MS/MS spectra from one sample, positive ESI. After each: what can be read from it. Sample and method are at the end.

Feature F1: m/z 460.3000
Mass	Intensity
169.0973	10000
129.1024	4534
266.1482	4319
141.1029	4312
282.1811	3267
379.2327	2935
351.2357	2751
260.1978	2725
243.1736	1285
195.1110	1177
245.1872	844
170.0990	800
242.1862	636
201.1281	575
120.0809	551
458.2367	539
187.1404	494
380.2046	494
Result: Tentative formulas, best first: C22H42N3O7+ (score 0.11, explains 86%). Elutes at 210 s.

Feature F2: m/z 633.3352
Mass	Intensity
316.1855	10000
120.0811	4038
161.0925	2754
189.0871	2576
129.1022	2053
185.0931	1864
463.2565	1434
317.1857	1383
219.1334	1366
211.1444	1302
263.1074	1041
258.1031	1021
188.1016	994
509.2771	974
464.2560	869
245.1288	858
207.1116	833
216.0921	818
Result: Small ions: 120.0811 C8H10N+. Often a marker: 120.0811 (phenylalanine immonium); isomers are possible. Elutes at 215 s.

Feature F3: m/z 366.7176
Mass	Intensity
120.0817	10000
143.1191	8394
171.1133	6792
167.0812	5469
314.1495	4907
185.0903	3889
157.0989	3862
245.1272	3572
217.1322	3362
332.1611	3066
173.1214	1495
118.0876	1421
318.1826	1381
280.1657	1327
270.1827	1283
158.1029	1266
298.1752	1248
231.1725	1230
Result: Small ions: 143.1191 C7H15N2O+, 120.0817 C8H10N+, 118.0876 C5H12NO2+. Often a marker: 120.0817 (phenylalanine immonium); isomers are possible. Elutes at 224 s.

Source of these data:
Source given for the study: animalia
Mass spectrometer: maXis
Preparation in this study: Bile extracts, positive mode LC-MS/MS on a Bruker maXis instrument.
Method: positive mode LC-MS/MS, maXis
Material: bile
Dataset: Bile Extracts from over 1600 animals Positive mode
